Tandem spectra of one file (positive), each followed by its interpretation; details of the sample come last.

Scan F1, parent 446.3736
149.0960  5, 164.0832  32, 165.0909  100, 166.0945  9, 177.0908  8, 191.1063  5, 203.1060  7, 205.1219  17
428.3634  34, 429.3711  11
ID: Best ion formula, uncertain: C29H49O3+. What was isolated is the M+1 isotope of that ion. RT = 13.2 min

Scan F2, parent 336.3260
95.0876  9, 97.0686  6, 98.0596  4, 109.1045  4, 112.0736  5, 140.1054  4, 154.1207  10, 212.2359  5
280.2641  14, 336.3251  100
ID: Best ion formula, uncertain: C22H42NO+. RT = 13.2 min

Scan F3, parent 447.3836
137.0962  7 [C9H13O+], 164.0824  13 [C10H12O2+•], 165.0911  100 [C10H13O2+], 166.0942  14, 205.1222  7 [C13H17O2+], 428.3644  8
ID: [M+H]+ of C29H50O3; a weak lead is Cc1c(C)c2c(c(C)c1O)CCC(C)(CCCC(C)CC(O)CC(C)CCCC(C)C)O2 or something close to it. Likely class: Prenol lipids. RT = 13.3 min.
Structure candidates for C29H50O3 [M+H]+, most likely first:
- 13-hydroxy-alpha-tocopherol, Cc1c(C)c2c(c(C)c1O)CCC(C)(CCCC(C)CCCC(C)CCCC(C)CO)O2, p=30%
- Cc1c(C)c2c(c(C)c1O)CCC(C)(CCCC(C)CC(O)CC(C)CCCC(C)C)O2, p=11%
- Cc1c(C)c2c(c(C)c1O)CCC(C)(CCCC(C)CCCC(C)CCCC(C)(C)O)O2, p=6%
- Tocopherylquinone, CC1=C(C)C(=O)C(CCC(C)(O)CCCC(C)CCCC(C)CCCC(C)C)=C(C)C1=O, p=3%
- none of these, p=50%

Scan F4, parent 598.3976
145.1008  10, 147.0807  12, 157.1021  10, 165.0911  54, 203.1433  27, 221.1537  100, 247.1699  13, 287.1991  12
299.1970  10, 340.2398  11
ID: Small ions: 145.1008 C11H13+. RT = 13.3 min

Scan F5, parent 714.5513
233.2260  4, 245.2259  4 [C18H29+], 250.2530  11 [C17H32N+], 262.2522  100 [C18H32N+], 263.2560  19, 272.2580  5 [C16H34NO2+], 280.2630  12 [C18H34NO+], 516.4771  13 [C34H62NO2+]
517.4799  5, 534.4866  8 [C34H64NO3+]
ID: Likely formula C40H75NO9 ([M+H]+, ion C40H76NO9+). RT = 13.4 min

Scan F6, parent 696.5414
245.2216  4, 250.2526  10 [C17H32N+], 262.2523  100 [C18H32N+], 263.2545  17, 280.2624  7 [C18H34NO+], 516.4776  10 [C34H62NO2+], 534.4847  4, 552.5363  5 [C35H70NO3+]
553.5375  8, 622.0266  10
ID: Ion formula C40H74NO8+; adduct and structure open. Likely class: Sphingolipids. This scan alone may not settle the call. RT = 13.4 min

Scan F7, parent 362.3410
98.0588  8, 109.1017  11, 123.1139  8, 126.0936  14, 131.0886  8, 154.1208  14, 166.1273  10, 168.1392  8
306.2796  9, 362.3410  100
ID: Best ion formula, uncertain: C24H44NO+. This scan alone may not settle the call. RT = 13.5 min

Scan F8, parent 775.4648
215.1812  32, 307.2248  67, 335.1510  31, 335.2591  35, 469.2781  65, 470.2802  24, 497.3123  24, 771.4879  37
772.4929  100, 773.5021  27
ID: Not annotated. RT = 13.5 min

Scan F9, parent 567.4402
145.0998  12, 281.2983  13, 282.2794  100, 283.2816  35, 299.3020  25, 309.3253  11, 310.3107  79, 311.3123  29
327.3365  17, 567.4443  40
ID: Best ion formula, uncertain: C37H59O4+. This ion alone may not settle the call. Much of the strong signal is not assigned to this ion. RT = 13.5 min

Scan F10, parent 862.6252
161.1320  6 [C12H17+], 252.2707  14, 264.2677  100 [C18H34N+], 265.2547  9, 282.2800  14 [C18H36NO+], 283.2728  6, 502.4920  18, 520.5101  44 [C34H66NO2+]
521.5096  17, 844.6278  13
ID: A weak lead: Hex2Cer 34:1;O2, C46H87NO13, [M+H]+. This scan alone may not settle the call. RT = 13.6 min

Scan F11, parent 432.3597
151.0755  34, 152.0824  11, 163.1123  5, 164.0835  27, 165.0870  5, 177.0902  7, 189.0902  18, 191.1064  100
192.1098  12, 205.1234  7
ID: Ranked ion formulas (unconfirmed): C24H51NO3P+ 0.29; C26H46N3O2+ 0.11. RT = 13.8 min

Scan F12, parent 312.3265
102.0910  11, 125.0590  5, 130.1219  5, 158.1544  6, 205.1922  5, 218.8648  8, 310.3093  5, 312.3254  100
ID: Best ion formula, uncertain: C20H42NO+. RT = 13.8 min

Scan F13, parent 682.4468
109.1016  48 [C8H13+], 133.1017  33 [C10H13+], 138.0544  38 [C7H8NO2+], 189.1628  48 [C14H21+], 201.1640  35 [C15H21+], 203.1778  100, 217.1942  29 [C16H25+], 405.3531  47 [C30H45+]
423.3621  40 [C30H47O+], 527.3933  62
ID: Best ion formula, uncertain: C44H60NO5+. RT = 13.8 min

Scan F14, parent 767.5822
135.1190  4, 184.0742  14, 189.1632  3, 195.1372  5 [C12H19O2+], 221.1525  3, 247.1699  3, 339.2677  5 [C24H35O+], 357.2791  100 [C24H37O2+]
358.2832  30, 359.2880  5
ID: [M+H]+ of C48H78O7; a weak lead is CC(CCC(=O)OC1CCC2(C)C(CCC3C2CC(O)C2(C)C(C(C)CCC(=O)O)CCC32)C1)C1CCC2C3CCC4CC(O)CCC4(C)C3CC(O)C12C or something close to it. RT = 13.9 min

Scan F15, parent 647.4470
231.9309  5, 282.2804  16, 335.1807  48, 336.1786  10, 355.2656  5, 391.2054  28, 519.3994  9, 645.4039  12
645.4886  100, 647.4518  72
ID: Best ion formula, uncertain: C36H64NaO8+. This scan alone may not settle the call. RT = 13.9 min

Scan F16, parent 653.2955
465.2274  12, 480.2537  11 [C32H34NO3+], 480.4726  11, 535.2721  15 [C33H35N4O3+], 579.2601  100 [C34H35N4O5+ (loss of C3H6O2)], 580.2569  30 [C35H36N2O6+•], 593.2776  13 [C35H37N4O5+ (loss of C2H4O2)], 594.2928  15
651.4557  11, 653.2959  38 [C37H41N4O7+ (precursor)]
ID: Likely formula C37H40N4O7 ([M+H]+, ion C37H41N4O7+). This scan alone may not settle the call. RT = 14.0 min

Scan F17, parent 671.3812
286.0278  12, 288.0256  3, 308.2941  100 [C20H38NO+], 309.2956  19, 310.3037  4, 318.0520  12 [C16H13ClNO4+], 346.0814  5, 364.0950  8
669.4762  5, 671.3895  4 [C38H56ClN2O6+ (precursor)]
ID: Best ion formula, uncertain: C38H56ClN2O6+. RT = 14.0 min.
Structure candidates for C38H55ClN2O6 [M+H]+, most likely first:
- CCCCCCCCC=CCCCCCCCC(=O)NCCOCc1nc(C)c(C(=O)OC)c(-c2ccccc2Cl)c1C(=O)OCC (in silico), p=21%
- none of these, p=79%

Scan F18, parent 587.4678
95.0851  27 [C7H11+], 121.0998  32, 135.1162  29 [C10H15+], 149.1320  25 [C11H17+], 161.1314  33, 261.2207  41 [C18H29O+], 309.2411  42 [C19H33O3+], 335.2589  45 [C21H35O3+]
569.4571  27 [C37H61O4+ (loss of H2O)], 587.4677  100 [C37H63O5+ (precursor)]
ID: Best ion formula, uncertain: C37H63O5+. RT = 14.1 min

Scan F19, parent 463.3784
125.0600  13 [C7H9O2+], 127.0755  21 [C7H11O2+], 139.0752  100 [C8H11O2+], 175.1486  9 [C13H19+], 177.0938  17, 193.1197  11, 319.3002  9 [C22H39O+], 347.3309  14 [C24H43O+]
417.3707  14 [C28H49O2+ (loss of CH2O2)], 445.3754  8
ID: Best ion formula, uncertain: C29H51O4+. RT = 14.2 min.
Structure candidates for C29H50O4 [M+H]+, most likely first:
- Alpha-Tocospiro A, CC(=O)C1(O)C(C)=C(C)C(=O)C12CCC(C)(CCCC(C)CCCC(C)CCCC(C)C)O2, p=8%
- CC(=O)C12OC(C)(CCCC(C)CCCC(C)CCCC(C)C)CCC1(O)C(=O)C(C)=C2C, p=5%
- none of these, p=87%

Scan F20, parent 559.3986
138.1014  4, 165.0910  17 [C10H13O2+], 166.0960  5, 247.1306  31 [C13H20NaO3+], 248.1398  4 [C15H20O3+•], 303.1557  27 [C16H24NaO4+], 304.1653  5 [C16H25NaO4+•], 313.2666  10
557.4425  4, 559.3946  100 [C32H56NaO6+ (precursor)]
ID: Best ion formula, uncertain: C32H56NaO6+. RT = 14.3 min

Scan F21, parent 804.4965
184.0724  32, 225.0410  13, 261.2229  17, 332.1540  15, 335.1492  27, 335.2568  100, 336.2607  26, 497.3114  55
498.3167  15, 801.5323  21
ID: No annotation. RT = 14.3 min

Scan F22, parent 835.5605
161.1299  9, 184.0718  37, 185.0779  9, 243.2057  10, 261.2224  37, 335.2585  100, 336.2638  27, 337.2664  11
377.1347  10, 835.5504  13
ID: Unknown. RT = 14.3 min

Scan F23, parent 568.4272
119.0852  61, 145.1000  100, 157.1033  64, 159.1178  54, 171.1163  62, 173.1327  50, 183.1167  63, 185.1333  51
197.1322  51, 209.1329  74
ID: Small ions: 173.1327 C13H17+, 171.1163 C13H15+, 119.0852 C9H11+. RT = 14.4 min

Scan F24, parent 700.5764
131.0700  4, 252.2638  7, 253.1347  4, 264.2672  100 [C18H34N+], 265.2707  27, 282.2829  15, 520.5081  8 [C34H66NO2+], 645.4757  3
682.5551  4, 698.4994  5
ID: Likely formula C40H77NO8 ([M+H]+, ion C40H78NO8+). This scan alone may not settle the call. RT = 14.5 min

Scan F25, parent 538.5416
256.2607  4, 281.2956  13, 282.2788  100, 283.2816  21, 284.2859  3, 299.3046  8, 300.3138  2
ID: [M+H]+ of C34H68N2O2; a weak lead is N-[2-(hexadecanoylamino)ethyl]hexadecanamide, CCCCCCCCCCCCCCCC(=O)NCCNC(=O)CCCCCCCCCCCCCCC or something close to it. What was isolated is the M+1 isotope of that ion. RT = 14.6 min

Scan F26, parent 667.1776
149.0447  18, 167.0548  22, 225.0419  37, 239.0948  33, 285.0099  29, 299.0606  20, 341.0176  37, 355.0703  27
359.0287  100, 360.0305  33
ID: Reads as siloxane background ion. RT = 14.7 min

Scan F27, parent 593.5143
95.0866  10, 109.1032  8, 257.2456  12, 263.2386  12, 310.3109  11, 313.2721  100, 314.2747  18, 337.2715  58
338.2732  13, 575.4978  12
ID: Ion formula C37H69O5+; adduct and structure open. This scan alone may not settle the call. RT = 14.8 min

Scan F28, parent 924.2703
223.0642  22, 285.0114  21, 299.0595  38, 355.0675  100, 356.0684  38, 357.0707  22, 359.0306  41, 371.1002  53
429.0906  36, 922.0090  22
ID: Reads as siloxane background ion. RT = 14.8 min

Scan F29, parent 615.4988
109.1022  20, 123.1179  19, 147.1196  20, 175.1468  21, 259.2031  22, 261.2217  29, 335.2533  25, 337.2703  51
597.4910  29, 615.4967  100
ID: Ion formula C39H67O5+; adduct and structure open. This scan alone may not settle the call. RT = 14.9 min

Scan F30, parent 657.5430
121.0996  10, 149.1295  10, 215.1764  12, 229.1913  10, 247.1701  13 [C16H23O2+], 265.2536  11 [C18H33O+], 283.2657  11, 294.2419  11
357.2784  100 [C24H37O2+], 358.2834  38
ID: Likely formula C42H72O5 ([M+H]+, ion C42H73O5+). This scan alone may not settle the call. RT = 14.9 min.
Structure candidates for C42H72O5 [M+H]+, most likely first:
- CCCCCCCCC=CCCCCCCCC(=O)OC1CCC2(C)C(CCC3C2CC(O)C2(C)C(C(C)CCC(=O)O)CCC32)C1, p=13%
- CCCCCCCCC=CCCCCCCCC(=O)OC1CCC2(C)C(C1)CC(O)C1C2CCC2(C)C(C(C)CCC(=O)O)CCC12 (in silico), p=9%
- CCCCCCCCC=CCCCCCCCC(=O)OC1CC2CC(O)CCC2(C)C2CCC3(C)C(C(C)CCC(=O)O)CCC3C12, p=4%
- none of these, p=74%

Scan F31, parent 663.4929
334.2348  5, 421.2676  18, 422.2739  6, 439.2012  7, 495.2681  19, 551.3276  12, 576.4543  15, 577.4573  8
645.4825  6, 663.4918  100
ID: Best ion formula, uncertain: C36H68N2NaO7+. RT = 14.9 min

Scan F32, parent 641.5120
106.0517  14 [C6H6N2+•], 145.0618  51, 163.0722  13 [C5H11N2O4+], 237.2210  100 [C16H29O+], 238.2292  11, 266.2460  43, 267.2521  15, 294.2431  54 [C18H32NO2+]
381.2729  21 [C21H37N2O4+], 399.2842  19 [C21H39N2O5+]
ID: Likely formula C36H68N2O7 ([M+H]+, ion C36H69N2O7+). This scan alone may not settle the call. RT = 14.9 min.
Structure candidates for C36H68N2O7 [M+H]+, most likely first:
- CC(C)CCCCCCCCCCCC(=O)OC(CCCCCCCCCCC(C)C)CC(=O)NCC(=O)NC(CO)C(=O)O, p=8%
- Topostin D (D640), CCCCCCCCCCCCCC(CC(=O)NCC(=O)NC(CO)C(=O)O)OC(=O)CCCCCCCCCCCC(C)C, p=7%
- NAGlySer 15:0/16:0, CCCCCCCCCCCCCCC(=O)OC(CCCCCCCC)CCCCCCC(=O)NCC(=O)NC(CO)C(=O)O, p=4%
- none of these, p=81%

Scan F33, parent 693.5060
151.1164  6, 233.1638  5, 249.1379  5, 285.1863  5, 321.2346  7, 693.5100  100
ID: Ion formula C42H70NaO6+; adduct and structure open. This ion alone may not settle the call. RT = 15.1 min

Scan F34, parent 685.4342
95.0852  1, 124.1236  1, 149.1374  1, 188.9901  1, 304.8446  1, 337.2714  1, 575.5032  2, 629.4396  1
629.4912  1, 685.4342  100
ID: Best ion formula, uncertain: C42H63NaO4P+. This ion alone may not settle the call. RT = 15.2 min

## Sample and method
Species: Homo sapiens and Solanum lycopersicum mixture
Mass spectrometer: maXis
Material: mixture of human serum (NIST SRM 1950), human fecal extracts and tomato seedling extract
Extract: 70/30 methanol/water, SPE Oasis HLB
Serum percent: 0
Title: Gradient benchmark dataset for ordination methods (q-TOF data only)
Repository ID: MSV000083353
